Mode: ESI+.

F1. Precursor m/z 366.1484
strong (>30%): 188.0688 118.0677 205.0945 158.9020 151.1422 225.1484 [C13H21O3+ (loss of C3H4NNaO4)]
medium (5-30%): 209.0856 146.0600 [C9H8NO+] 181.0765 225.0470
ID: Tentative composition C16H25NNaO7+. This ion alone may not settle the call. RT 72 s.

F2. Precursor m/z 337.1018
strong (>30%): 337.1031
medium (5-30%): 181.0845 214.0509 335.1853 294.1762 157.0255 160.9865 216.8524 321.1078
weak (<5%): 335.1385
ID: Tentative composition C18H18NaO5+. This ion alone may not settle the call. RT 107 s.

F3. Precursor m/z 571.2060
strong (>30%): 181.0484 [C9H9O4+]
medium (5-30%): 319.1161 [C17H19O6+] 343.0965 [C15H19O9+] 283.1501 [C15H23O5+] 154.0573 153.0524 [C8H9O3+] 138.0257 182.0479 337.1115 [C13H21O10+] 241.0713 [C11H13O6+]
ID: Tentative composition C26H35O14+. This scan alone may not settle the call. RT 160 s.

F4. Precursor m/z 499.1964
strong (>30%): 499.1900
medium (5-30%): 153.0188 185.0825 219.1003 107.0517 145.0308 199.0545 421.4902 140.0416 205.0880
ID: Tentative composition C25H32NaO9+. This ion alone may not settle the call. RT 163 s.

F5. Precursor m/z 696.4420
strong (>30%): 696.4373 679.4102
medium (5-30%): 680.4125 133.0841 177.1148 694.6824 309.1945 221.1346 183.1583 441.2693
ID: Tentative composition C30H66NO16+. This scan alone may not settle the call. RT 185 s.

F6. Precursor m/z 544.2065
strong (>30%): 181.0475 [C9H9O4+] 337.1032 199.0589 [C9H11O5+] 185.0778 [C9H13O4+]
medium (5-30%): 343.0979 [C15H19O9+] 325.0888 [C15H17O8+] 182.0512 153.0532 [C8H9O3+] 344.1048 125.0604 [C7H9O2+]
ID: Tentative composition C24H34NO13+. This scan alone may not settle the call. RT 196 s.

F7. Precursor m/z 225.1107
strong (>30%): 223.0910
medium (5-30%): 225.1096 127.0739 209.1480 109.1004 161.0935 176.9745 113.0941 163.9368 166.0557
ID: Tentative composition C10H18NaO4+. This ion alone may not settle the call. Some main peaks are unassigned, so the spectrum may be mixed. RT 209 s.

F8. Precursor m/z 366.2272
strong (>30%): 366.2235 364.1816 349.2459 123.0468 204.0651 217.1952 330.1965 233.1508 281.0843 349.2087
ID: Tentative composition C18H33NNaO5+. This ion alone may not settle the call. RT 231 s.

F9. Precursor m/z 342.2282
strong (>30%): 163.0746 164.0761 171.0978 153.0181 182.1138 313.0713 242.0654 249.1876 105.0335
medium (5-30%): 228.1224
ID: Tentative composition C18H32NO5+. Some main peaks are unassigned, so the spectrum may be mixed. RT 266 s.

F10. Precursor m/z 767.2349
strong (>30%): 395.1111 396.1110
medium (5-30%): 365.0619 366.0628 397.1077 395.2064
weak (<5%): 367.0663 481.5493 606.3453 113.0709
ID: Tentative composition C40H40NaO14+. RT 296 s.

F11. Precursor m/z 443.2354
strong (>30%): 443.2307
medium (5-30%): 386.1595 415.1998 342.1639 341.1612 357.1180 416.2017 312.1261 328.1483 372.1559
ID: Tentative composition C28H31N2O3+. RT 304 s.

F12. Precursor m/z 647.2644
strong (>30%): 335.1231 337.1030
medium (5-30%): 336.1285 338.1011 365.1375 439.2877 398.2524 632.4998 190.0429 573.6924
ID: Tentative composition C38H40NaO8+. This scan alone may not settle the call. RT 374 s.

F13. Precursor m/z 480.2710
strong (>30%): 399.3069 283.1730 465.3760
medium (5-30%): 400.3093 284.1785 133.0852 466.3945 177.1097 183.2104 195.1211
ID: Tentative composition C21H44NaO8S+. What was isolated is the M+1 isotope of that ion. RT 411 s.

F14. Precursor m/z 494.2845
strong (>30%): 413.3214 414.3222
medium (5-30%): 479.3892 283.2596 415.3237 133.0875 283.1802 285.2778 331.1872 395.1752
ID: Tentative composition C22H46NaO8S+. What was isolated is the M+1 isotope of that ion. RT 443 s.

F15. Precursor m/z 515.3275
strong (>30%): 435.3677 [C24H51O6+ (loss of SO3)] 239.1468 436.3691
medium (5-30%): 285.2762 [C18H37O2+] 513.3453 133.0857 [C6H13O3+] 232.1349 173.0845 241.1600 109.1043
ID: Tentatively CCCCCCCCCCCCCCOCCOCCOCCOCCOCCOS(=O)(=O)O or a related isomer (C24H50O9S, [M+H]+). Class: Organic sulfuric acids and derivatives. RT 447 s.
Ranked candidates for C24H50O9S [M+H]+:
  CCCCCCCCCCCCCCOCCOCCOCCOCCOCCOS(=O)(=O)O 0.58
  none of these 0.42

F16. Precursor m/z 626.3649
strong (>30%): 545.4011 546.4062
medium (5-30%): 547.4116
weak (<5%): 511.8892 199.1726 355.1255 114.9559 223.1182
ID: Tentative composition C28H58NaO11S+. What was isolated is the M+1 isotope of that ion. RT 453 s.

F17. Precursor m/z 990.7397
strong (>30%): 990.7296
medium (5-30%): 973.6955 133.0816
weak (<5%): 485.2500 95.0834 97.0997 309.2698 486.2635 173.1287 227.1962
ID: Tentative composition C54H104NO14+. This ion alone may not settle the call. RT 471 s.

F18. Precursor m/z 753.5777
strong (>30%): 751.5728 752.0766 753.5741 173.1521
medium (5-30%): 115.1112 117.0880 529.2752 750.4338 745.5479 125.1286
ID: Tentative composition C40H81O12+. This ion alone may not settle the call. RT 479 s.

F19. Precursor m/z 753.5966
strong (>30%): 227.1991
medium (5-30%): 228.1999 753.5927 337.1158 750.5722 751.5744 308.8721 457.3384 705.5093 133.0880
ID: Tentative composition C40H82NO11+. What was isolated is the M+1 isotope of that ion. RT 552 s.

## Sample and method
Organism or sample type: Homo sapiens
Acquired on: maXis
Study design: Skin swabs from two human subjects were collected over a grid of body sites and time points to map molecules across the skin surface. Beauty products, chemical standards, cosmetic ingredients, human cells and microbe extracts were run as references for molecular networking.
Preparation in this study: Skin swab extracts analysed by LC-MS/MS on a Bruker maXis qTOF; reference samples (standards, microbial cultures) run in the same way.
Material: skin swab
Data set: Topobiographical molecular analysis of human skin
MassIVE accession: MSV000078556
